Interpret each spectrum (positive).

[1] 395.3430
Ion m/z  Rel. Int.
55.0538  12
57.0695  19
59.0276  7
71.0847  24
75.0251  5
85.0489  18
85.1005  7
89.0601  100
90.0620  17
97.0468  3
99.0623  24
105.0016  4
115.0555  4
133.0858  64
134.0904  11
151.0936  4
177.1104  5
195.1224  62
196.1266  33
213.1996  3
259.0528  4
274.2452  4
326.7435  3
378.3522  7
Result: Fragments with one fitting formula: 89.0601 C4H9O2+, 85.1005 C6H13+, 71.0847 C5H11+, 57.0695 C4H9+, 55.0538 C4H7+. Possible markers: 89.0601 (polyethylene glycol unit). Retention 1060 s.

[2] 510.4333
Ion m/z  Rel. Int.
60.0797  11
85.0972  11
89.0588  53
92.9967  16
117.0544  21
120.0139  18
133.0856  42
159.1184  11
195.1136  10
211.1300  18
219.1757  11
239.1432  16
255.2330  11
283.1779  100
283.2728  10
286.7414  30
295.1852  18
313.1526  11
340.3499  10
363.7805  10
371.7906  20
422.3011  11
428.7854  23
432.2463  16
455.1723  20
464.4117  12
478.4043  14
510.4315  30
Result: Losses from the precursor: CH4O to 478.4043. Fragments with one fitting formula: 159.1184 C12H15+, 117.0544 C5H9O3+, 89.0588 C4H9O2+, 60.0797 C3H10N+. Possible markers: 89.0588 (polyethylene glycol unit). Retention 1062 s.

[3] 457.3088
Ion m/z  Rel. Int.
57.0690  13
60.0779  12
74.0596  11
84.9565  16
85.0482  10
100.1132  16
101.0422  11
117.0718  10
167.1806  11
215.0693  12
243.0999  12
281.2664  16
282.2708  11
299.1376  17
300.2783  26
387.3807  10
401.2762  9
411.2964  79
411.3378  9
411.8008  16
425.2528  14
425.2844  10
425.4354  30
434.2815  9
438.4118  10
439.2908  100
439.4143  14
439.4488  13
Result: Fragments with one fitting formula: 167.1806 C12H23+, 100.1132 C6H14N+, 74.0596 C3H8NO+, 57.0690 C4H9+. Retention 1073 s.

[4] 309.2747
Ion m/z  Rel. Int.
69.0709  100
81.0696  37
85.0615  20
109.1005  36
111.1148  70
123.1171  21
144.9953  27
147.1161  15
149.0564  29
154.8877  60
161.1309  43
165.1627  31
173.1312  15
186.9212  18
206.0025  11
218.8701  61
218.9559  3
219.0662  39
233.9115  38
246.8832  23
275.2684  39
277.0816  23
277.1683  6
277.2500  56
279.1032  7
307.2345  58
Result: Fragments with one fitting formula: 81.0696 C6H9+, 69.0709 C5H9+. Retention 1064 s.

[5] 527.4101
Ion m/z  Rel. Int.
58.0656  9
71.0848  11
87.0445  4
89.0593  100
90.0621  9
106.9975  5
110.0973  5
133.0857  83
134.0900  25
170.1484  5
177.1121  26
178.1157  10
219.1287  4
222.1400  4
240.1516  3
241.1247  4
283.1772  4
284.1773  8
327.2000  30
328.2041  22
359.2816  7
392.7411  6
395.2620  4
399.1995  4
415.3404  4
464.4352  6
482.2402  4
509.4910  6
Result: Fragments with one fitting formula: 89.0593 C4H9O2+, 71.0848 C5H11+, 58.0656 C3H8N+. Possible markers: 89.0593 (polyethylene glycol unit). Retention 1059 s.

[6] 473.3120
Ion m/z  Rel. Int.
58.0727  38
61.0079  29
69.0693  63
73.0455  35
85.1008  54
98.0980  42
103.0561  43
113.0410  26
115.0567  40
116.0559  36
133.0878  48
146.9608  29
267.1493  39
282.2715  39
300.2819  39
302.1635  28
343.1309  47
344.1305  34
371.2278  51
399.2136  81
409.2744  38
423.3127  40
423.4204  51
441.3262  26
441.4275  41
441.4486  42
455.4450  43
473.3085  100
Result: Fragments with one fitting formula: 85.1008 C6H13+, 69.0693 C5H9+. Retention 1063 s.

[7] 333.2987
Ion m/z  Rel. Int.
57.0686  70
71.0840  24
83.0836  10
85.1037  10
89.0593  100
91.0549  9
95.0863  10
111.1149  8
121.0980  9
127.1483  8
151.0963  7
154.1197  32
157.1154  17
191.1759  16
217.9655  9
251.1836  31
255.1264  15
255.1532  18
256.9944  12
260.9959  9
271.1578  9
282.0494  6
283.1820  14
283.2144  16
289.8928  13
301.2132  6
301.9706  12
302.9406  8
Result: Fragments with one fitting formula: 127.1483 C9H19+, 95.0863 C7H11+, 91.0549 C7H7+, 89.0593 C4H9O2+. Possible markers: 89.0593 (polyethylene glycol unit). Retention 1065 s.

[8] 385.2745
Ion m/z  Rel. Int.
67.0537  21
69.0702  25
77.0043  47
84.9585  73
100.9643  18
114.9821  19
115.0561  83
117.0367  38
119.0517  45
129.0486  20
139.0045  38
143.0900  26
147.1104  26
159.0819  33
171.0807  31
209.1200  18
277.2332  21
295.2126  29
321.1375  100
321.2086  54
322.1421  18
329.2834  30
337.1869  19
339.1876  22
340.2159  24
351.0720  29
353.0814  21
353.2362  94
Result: Tentative composition C25H37O3+. Much of the strong signal is not assigned to this ion. Retention 1070 s.

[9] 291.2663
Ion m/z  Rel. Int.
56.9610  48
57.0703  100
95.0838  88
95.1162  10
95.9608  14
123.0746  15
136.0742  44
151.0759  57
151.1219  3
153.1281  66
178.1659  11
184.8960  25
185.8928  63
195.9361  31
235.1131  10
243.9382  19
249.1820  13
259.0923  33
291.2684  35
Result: Tentative composition C18H36NaO+. This ion alone may not settle the call. Much of the strong signal is not assigned to this ion. Retention 1061 s.

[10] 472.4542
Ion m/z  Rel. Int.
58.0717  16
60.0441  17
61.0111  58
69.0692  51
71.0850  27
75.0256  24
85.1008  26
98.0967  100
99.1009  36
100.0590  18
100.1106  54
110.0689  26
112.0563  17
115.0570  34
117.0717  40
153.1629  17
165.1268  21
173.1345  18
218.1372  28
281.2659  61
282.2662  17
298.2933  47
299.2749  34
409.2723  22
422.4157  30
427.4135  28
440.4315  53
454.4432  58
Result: Losses from the precursor: H2O to 454.4432. Fragments with one fitting formula: 153.1629 C11H21+, 98.0967 C6H12N+, 85.1008 C6H13+, 71.0850 C5H11+, 69.0692 C5H9+, 60.0441 C2H6NO+. Retention 1066 s.

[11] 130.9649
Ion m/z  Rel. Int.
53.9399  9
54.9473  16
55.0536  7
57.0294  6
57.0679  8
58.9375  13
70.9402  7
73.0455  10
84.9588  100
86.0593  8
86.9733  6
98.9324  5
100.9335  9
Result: Likely inorganic or metal-containing ion. (p = 0.80). Retention 1069 s.

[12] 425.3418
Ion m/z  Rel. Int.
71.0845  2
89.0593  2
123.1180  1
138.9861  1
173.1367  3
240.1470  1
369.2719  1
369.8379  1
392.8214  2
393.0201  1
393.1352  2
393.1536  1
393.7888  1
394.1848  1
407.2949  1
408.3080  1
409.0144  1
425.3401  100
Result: Fragments with one fitting formula: 123.1180 C9H15+, 89.0593 C4H9O2+, 71.0845 C5H11+. Possible markers: 89.0593 (polyethylene glycol unit). Retention 1059 s.

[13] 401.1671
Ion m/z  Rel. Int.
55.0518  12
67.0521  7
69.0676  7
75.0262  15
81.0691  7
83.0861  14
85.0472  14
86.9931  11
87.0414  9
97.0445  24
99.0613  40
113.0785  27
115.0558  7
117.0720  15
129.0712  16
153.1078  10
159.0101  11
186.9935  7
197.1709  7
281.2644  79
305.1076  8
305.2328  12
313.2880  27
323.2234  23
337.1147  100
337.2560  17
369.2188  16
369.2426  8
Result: Fragments with one fitting formula: 129.0712 C10H9+, 83.0861 C6H11+. Retention 1068 s.

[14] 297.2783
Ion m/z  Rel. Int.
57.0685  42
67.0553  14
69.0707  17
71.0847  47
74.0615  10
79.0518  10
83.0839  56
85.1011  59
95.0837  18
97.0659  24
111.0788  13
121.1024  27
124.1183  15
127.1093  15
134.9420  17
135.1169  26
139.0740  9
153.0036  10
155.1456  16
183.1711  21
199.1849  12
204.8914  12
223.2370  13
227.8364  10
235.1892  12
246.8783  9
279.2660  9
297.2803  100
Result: Tentative composition C19H37O2+. Retention 1073 s.

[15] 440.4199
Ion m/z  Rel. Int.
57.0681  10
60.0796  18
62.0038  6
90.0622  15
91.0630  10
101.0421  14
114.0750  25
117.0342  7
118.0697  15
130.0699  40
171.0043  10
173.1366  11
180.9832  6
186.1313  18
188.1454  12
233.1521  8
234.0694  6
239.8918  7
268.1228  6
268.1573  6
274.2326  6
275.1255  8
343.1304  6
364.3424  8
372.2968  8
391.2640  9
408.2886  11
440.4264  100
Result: Fragments with one fitting formula: 60.0796 C3H10N+. Retention 1071 s.

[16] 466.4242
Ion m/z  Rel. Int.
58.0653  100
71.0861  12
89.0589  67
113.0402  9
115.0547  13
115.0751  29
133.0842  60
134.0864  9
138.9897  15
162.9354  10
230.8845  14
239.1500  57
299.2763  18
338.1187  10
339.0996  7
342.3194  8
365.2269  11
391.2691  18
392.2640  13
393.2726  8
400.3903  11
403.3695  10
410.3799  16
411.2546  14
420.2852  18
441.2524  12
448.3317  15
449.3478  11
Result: Fragments with one fitting formula: 115.0547 C9H7+, 89.0589 C4H9O2+, 71.0861 C5H11+, 58.0653 C3H8N+. Possible markers: 89.0589 (polyethylene glycol unit). Retention 1061 s.

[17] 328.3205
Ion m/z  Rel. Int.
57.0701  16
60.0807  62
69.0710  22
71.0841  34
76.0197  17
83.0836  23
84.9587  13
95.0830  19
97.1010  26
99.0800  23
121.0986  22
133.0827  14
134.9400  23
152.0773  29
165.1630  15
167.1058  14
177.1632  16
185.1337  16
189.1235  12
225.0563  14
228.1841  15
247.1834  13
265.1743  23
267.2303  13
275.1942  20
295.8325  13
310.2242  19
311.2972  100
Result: Tentative composition C20H42NO2+. Retention 1068 s.

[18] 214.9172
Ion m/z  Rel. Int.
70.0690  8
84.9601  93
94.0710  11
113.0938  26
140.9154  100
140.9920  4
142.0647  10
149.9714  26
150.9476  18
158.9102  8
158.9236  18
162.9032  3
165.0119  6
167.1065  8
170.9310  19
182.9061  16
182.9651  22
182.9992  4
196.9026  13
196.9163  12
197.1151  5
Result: Likely inorganic or metal-containing ion. This scan alone may not settle the call. (p = 0.65). Retention 1074 s.

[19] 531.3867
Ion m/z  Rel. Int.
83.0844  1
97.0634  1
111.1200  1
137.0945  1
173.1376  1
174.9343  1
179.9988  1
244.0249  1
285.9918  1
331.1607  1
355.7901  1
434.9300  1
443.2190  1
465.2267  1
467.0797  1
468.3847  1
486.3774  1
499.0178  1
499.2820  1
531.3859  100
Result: Composition C27H56NaO8+; not identified further. This ion alone may not settle the call. Retention 1059 s.

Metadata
MS platform: 6545 Q-TOF LC/MS
Run type: blank
Data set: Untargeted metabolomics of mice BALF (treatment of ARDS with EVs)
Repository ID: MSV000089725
